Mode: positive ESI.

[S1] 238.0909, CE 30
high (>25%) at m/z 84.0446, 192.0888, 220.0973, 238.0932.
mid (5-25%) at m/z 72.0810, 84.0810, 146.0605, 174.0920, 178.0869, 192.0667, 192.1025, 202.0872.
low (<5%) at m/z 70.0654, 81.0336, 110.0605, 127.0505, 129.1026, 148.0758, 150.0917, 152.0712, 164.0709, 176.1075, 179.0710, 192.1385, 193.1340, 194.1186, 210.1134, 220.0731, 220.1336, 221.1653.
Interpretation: Ion formula probably C11H13N2O4+. What was isolated is the M+1 isotope of that ion.

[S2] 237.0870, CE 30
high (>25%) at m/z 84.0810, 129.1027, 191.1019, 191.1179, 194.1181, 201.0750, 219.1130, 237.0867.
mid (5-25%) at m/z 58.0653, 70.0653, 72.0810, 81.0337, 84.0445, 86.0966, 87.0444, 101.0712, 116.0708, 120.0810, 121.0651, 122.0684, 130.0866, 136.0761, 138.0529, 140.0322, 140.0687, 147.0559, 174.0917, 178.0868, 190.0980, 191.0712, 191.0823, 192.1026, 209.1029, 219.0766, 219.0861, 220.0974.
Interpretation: Ion formula probably C11H13N2O4+. This scan alone may not settle the call.

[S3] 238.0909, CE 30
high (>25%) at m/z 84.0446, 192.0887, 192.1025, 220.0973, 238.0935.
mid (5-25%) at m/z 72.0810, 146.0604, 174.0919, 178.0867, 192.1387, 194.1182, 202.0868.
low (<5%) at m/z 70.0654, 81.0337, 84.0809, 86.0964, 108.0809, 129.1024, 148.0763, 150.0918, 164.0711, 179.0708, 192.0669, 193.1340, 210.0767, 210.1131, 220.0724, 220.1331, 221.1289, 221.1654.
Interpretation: Ion formula probably C11H13N2O4+. What was isolated is the M+1 isotope of that ion.

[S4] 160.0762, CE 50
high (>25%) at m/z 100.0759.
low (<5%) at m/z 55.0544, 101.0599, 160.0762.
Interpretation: The ion is C10H10NO+.

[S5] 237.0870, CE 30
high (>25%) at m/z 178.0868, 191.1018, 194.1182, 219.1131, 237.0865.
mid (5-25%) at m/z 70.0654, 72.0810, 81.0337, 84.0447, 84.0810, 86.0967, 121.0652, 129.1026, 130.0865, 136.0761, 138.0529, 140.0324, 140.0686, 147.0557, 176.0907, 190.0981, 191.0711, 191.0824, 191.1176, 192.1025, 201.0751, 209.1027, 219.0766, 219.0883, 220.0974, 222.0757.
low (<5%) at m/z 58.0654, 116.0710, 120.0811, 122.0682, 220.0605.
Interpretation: Ion formula probably C11H13N2O4+. This scan alone may not settle the call.

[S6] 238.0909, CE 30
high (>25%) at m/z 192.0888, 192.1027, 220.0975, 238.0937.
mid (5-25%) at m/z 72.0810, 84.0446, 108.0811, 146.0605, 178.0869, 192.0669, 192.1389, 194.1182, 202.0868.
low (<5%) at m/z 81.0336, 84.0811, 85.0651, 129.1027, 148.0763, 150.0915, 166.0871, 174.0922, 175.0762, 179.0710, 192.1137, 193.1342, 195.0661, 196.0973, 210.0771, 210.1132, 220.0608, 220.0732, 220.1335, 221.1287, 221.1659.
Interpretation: Ion formula probably C11H13N2O4+. What was isolated is the M+1 isotope of that ion.

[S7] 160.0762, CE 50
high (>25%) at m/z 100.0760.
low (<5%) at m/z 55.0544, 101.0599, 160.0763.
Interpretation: The ion is C10H10NO+.

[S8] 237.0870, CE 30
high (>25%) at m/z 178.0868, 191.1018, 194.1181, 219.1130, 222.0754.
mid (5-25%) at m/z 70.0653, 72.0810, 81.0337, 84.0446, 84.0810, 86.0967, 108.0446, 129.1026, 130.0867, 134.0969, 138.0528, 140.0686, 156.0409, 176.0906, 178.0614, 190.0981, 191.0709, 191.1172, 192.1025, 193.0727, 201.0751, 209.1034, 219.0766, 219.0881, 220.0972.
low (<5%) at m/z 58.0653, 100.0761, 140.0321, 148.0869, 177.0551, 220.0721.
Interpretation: Ion formula probably C11H13N2O4+. This scan alone may not settle the call.

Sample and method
Mass spectrometer: Thermo Orbitrap Exploris 480
Study design: Fecal samples from ME/CFS patients and healthy controls were analysed with a fast targeted LC-MS method for bacterial indole derivatives of tryptophan degradation. The study asks whether indole diversity can separate patients from controls.
Clinical group: healthy control
Extract: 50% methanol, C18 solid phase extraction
Material: feces
This injection: sample source: Fecal sample; condition: Control
Study: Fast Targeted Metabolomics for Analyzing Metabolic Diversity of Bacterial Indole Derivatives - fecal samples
